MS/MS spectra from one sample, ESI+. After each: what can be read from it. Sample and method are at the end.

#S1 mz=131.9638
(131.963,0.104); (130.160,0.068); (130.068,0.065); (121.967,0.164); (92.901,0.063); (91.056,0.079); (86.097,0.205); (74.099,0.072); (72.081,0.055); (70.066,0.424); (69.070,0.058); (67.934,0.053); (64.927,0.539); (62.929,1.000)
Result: Likely inorganic or metal-containing ion. Retention 46.8 min.

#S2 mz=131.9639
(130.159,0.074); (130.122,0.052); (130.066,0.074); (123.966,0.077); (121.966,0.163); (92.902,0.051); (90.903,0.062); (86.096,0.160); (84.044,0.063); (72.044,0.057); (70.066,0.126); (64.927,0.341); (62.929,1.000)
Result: Likely inorganic or metal-containing ion. Retention 46.6 min.

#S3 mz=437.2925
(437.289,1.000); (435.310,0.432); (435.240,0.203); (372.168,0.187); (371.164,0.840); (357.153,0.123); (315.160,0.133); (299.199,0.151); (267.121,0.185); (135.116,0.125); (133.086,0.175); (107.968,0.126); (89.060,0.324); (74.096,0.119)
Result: Fragments with one fitting formula: 89.060 C4H9O2+, 74.096 C4H12N+. Often a marker: 89.060 (polyethylene glycol unit); isomers are possible. No formula scored well. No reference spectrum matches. Retention 46.9 min.

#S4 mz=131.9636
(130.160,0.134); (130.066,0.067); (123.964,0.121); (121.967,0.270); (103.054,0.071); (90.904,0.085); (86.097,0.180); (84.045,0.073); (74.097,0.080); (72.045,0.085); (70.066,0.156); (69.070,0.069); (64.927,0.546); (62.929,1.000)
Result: Likely inorganic or metal-containing ion. Retention 46.9 min.

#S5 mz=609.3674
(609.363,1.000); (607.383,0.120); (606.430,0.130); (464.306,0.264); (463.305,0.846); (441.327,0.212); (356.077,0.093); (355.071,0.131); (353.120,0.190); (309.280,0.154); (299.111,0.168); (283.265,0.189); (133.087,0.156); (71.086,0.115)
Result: Fragments with one fitting formula: 133.087 C6H13O3+, 71.086 C5H11+. Often a marker: 133.087 (polyethylene glycol unit); isomers are possible. No formula scored well. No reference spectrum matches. Retention 47.3 min.

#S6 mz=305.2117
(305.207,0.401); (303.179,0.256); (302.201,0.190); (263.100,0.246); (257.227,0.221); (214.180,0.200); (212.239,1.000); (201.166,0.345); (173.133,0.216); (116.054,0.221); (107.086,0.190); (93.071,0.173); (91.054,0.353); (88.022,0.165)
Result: Ion formula probably C19H29O3+. Retention 46.8 min.

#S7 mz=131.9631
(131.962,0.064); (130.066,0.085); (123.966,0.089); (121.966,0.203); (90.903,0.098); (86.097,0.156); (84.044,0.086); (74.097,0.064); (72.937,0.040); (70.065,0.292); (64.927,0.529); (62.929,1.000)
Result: Likely inorganic or metal-containing ion. Retention 46.9 min.

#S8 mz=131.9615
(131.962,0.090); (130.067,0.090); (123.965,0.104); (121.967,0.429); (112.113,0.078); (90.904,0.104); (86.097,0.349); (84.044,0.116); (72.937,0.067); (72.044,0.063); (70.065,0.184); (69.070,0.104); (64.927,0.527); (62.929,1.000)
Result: Likely inorganic or metal-containing ion. Retention 46.5 min.

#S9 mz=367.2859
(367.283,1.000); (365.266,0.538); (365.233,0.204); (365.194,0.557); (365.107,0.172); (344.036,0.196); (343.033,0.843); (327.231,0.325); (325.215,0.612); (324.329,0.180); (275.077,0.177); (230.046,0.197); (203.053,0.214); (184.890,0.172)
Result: No formula scored well. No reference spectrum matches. Retention 47.1 min.

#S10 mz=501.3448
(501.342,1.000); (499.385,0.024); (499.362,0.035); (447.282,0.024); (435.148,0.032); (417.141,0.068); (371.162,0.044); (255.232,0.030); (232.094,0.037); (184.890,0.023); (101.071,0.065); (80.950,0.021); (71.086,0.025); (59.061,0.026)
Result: Fragments with one fitting formula: 101.071 C4H9N2O+, 71.086 C5H11+, 59.061 C2H7N2+. No formula scored well. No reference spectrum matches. Retention 47.1 min.

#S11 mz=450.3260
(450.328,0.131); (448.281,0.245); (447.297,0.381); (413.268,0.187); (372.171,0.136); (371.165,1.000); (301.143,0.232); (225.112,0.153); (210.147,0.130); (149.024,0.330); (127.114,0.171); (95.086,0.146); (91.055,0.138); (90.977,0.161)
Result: Fragments with one fitting formula: 95.086 C7H11+, 91.055 C7H7+. No formula scored well. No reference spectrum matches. Retention 46.7 min.

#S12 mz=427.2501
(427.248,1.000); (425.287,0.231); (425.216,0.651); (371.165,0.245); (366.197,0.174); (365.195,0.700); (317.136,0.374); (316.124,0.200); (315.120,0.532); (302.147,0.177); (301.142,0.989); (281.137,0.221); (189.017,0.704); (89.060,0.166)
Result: Fragments with one fitting formula: 89.060 C4H9O2+. Often a marker: 89.060 (polyethylene glycol unit); isomers are possible. No formula scored well. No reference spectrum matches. Retention 46.6 min.

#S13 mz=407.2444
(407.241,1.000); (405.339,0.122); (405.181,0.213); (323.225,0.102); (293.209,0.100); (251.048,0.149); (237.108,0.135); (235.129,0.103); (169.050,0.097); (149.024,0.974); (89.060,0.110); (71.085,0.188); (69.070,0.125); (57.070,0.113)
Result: Fragments with one fitting formula: 89.060 C4H9O2+, 71.085 C5H11+, 69.070 C5H9+, 57.070 C4H9+. No formula scored well. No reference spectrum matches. Retention 46.6 min.

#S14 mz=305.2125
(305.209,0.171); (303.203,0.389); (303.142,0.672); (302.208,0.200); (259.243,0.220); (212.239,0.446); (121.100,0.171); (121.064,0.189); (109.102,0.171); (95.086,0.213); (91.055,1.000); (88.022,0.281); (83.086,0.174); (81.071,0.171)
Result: Fragments with one fitting formula: 109.102 C8H13+, 95.086 C7H11+, 91.055 C7H7+, 83.086 C6H11+, 81.071 C6H9+. Often a marker: 91.055 (benzyl or tropylium); isomers are possible. No formula scored well. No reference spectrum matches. Retention 46.8 min.

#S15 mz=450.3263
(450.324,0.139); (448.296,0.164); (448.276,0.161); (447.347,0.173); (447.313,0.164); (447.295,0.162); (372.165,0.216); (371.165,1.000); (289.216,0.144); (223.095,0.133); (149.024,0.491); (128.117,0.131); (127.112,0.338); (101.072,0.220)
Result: Fragments with one fitting formula: 101.072 C4H9N2O+. No formula scored well. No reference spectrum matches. Retention 46.7 min.

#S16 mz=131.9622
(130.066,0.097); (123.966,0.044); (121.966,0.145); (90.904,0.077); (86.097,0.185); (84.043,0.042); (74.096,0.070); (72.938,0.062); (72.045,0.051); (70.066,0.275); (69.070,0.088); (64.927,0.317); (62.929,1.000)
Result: Likely inorganic or metal-containing ion. Retention 47.3 min.

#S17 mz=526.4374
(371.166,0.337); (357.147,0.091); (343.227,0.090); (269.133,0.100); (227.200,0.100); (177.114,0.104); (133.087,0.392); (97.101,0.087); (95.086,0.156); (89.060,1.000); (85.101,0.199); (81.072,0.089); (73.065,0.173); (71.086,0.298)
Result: Fragments with one fitting formula: 133.087 C6H13O3+, 97.101 C7H13+, 95.086 C7H11+, 89.060 C4H9O2+, 85.101 C6H13+, 71.086 C5H11+. Often a marker: 133.087 (polyethylene glycol unit), 89.060 (polyethylene glycol unit); isomers are possible. No formula scored well. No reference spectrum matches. Retention 46.9 min.

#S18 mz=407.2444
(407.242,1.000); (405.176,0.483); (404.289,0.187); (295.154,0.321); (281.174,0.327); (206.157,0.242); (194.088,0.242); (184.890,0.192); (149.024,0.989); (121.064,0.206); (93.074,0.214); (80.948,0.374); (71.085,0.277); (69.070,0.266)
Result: Fragments with one fitting formula: 71.085 C5H11+, 69.070 C5H9+. No formula scored well. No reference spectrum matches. Retention 46.5 min.

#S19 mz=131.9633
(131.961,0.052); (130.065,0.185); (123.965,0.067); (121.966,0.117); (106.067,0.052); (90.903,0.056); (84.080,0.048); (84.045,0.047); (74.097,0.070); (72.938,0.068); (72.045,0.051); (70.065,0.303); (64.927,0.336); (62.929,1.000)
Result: Likely inorganic or metal-containing ion. Retention 47.3 min.

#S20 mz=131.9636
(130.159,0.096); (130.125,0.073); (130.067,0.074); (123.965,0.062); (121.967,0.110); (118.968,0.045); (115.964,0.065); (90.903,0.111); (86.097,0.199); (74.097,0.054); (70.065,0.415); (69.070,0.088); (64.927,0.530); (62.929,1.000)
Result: Likely inorganic or metal-containing ion. Retention 46.6 min.

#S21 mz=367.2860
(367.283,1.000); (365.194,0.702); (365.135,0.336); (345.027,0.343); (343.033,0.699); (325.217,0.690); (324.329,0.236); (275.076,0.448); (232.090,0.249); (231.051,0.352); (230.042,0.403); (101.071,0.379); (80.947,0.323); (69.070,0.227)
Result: Fragments with one fitting formula: 101.071 C4H9N2O+, 69.070 C5H9+. No formula scored well. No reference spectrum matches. Retention 47.2 min.

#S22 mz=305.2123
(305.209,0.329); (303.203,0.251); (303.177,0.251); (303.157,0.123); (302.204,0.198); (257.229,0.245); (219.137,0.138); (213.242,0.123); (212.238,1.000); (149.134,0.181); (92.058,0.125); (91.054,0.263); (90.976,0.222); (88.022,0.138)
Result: Fragments with one fitting formula: 91.054 C7H7+. Often a marker: 91.054 (benzyl or tropylium); isomers are possible. No formula scored well. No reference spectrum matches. Retention 46.9 min.

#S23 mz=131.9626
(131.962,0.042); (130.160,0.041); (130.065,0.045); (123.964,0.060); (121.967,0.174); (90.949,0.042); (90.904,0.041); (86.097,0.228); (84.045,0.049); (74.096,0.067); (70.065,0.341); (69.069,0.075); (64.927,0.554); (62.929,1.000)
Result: Likely inorganic or metal-containing ion. Retention 46.8 min.

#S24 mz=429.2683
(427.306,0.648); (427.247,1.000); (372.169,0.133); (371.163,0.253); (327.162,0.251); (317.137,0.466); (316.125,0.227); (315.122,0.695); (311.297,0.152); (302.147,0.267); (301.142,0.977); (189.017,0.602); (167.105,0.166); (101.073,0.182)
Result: No formula scored well. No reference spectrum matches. Retention 47.0 min.

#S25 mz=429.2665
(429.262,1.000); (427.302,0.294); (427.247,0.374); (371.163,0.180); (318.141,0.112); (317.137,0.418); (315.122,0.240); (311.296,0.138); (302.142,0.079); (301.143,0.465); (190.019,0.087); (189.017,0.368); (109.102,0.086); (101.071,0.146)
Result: Fragments with one fitting formula: 109.102 C8H13+, 101.071 C4H9N2O+. No formula scored well. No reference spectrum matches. Retention 47.2 min.

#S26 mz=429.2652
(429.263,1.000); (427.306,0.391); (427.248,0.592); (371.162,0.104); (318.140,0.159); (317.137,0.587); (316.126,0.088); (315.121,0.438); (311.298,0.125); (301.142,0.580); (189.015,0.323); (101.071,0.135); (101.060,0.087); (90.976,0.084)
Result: Fragments with one fitting formula: 101.071 C4H9N2O+, 101.060 C5H9O2+. No formula scored well. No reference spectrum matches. Retention 47.2 min.

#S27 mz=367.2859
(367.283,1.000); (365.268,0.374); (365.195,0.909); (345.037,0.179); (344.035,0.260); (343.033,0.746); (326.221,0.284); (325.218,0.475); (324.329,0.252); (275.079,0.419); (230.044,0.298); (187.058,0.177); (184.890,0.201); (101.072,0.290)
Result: No formula scored well. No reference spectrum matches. Retention 47.2 min.

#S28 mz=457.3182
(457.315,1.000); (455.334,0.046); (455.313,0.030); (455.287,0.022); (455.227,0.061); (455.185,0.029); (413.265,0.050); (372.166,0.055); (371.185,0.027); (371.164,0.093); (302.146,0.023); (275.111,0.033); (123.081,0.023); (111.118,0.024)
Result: Fragments with one fitting formula: 123.081 C8H11O+, 111.118 C8H15+. No formula scored well. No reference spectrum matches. Retention 47.3 min.

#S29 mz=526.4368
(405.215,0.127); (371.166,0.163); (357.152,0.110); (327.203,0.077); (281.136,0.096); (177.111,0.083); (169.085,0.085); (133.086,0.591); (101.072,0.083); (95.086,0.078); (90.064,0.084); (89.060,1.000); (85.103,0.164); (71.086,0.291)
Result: Fragments with one fitting formula: 101.072 C4H9N2O+, 95.086 C7H11+, 89.060 C4H9O2+, 71.086 C5H11+. Often a marker: 89.060 (polyethylene glycol unit); isomers are possible. No formula scored well. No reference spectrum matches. Retention 46.9 min.

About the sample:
Mass spectrometer: maXis
Run type: blank
Project: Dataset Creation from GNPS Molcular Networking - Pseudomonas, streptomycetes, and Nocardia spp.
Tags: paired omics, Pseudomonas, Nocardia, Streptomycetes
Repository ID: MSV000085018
